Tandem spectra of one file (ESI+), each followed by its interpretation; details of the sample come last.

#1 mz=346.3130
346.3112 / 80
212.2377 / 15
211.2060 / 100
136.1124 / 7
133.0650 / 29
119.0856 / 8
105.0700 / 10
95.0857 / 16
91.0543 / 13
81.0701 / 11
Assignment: Small ions: 136.1124 C9H14N+, 119.0856 C9H11+, 105.0700 C8H9+, 95.0857 C7H11+, 91.0543 C7H7+, 81.0701 C6H9+. No confident formula. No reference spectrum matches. Observed at 5.6 min.

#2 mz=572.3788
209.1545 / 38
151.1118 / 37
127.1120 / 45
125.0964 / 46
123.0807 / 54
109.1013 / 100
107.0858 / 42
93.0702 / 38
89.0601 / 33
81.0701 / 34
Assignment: Ion C30H54NO9+, likely [M+NH4]+ of C30H50O9; structure open. This scan alone may not settle the call. (p = 0.73). Observed at 5.7 min.
Fragment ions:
  209.1545: C13H21O2+
  151.1118: C10H15O+
  127.1120: C8H15O+
  125.0964: C8H13O+
  123.0807: C8H11O+
  109.1013: C8H13+
  107.0858: C8H11+
  93.0702: C7H9+
  89.0601: C4H9O2+
  81.0701: C6H9+

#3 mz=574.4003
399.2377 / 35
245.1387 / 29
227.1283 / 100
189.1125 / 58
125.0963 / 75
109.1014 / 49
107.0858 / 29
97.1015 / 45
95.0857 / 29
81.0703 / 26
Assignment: Small ions: 125.0963 C8H13O+, 109.1014 C8H13+, 107.0858 C8H11+, 97.1015 C7H13+, 95.0857 C7H11+, 81.0703 C6H9+. No confident formula. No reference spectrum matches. Observed at 5.8 min.

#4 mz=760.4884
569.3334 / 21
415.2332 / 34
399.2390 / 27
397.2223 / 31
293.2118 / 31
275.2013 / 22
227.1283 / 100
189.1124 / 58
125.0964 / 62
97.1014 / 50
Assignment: Ion C39H70NO13+, likely [M+NH4]+ of C39H66O13; structure open. (p = 0.88). Observed at 5.8 min.
Fragment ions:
  569.3334: C30H49O10+
  415.2332: C21H35O8+
  399.2390: C21H35O7+
  397.2223: C21H33O7+
  293.2118: C18H29O3+
  275.2013: C18H27O2+
  227.1283: C12H19O4+
  189.1124: C9H17O4+
  125.0964: C8H13O+
  97.1014: C7H13+

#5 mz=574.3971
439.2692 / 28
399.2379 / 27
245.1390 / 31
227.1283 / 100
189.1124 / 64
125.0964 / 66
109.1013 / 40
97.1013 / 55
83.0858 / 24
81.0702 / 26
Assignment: Small ions: 125.0964 C8H13O+, 109.1013 C8H13+, 97.1013 C7H13+, 83.0858 C6H11+, 81.0702 C6H9+. Tentative formulas, best first: C30H56NO9+, score 0.40. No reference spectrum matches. Observed at 5.8 min.

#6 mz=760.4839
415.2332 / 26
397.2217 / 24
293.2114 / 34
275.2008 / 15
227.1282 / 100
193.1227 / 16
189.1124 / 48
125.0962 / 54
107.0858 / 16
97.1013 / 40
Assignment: Ion C39H70NO13+, likely [M+NH4]+ of C39H66O13; structure open. (p = 0.88). Observed at 5.8 min.
Fragment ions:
  415.2332: C21H35O8+
  397.2217: C21H33O7+
  293.2114: C18H29O3+
  275.2008: C18H27O2+
  227.1282: C12H19O4+
  193.1227: C12H17O2+
  189.1124: C9H17O4+
  125.0962: C8H13O+
  107.0858: C8H11+
  97.1013: C7H13+

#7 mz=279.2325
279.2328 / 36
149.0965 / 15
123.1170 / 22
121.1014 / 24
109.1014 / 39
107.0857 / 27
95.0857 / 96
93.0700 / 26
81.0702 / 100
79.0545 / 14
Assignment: Likely the lipid FA 18:3 (C18H30O2, [M+H]+). (p = 0.83). Observed at 5.8 min.
Fragment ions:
  279.2328: C18H31O2+ (precursor)
  149.0965: C10H13O+
  123.1170: C9H15+
  121.1014: C9H13+
  109.1014: C8H13+
  107.0857: C8H11+
  95.0857: C7H11+
  93.0700: C7H9+
  81.0702: C6H9+
  79.0545: C6H7+

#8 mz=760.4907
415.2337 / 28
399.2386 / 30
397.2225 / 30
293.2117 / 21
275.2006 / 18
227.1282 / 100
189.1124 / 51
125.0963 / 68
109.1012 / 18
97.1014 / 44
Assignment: Small ions: 125.0963 C8H13O+, 109.1012 C8H13+, 97.1014 C7H13+. No confident formula. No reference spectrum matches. Observed at 5.8 min.

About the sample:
Source given for the study: Homo sapiens
Instrument: Q Exactive
Material: surface swab
Extract: ethanol
Setting: house
Study: Homechem LCMS data
Keywords: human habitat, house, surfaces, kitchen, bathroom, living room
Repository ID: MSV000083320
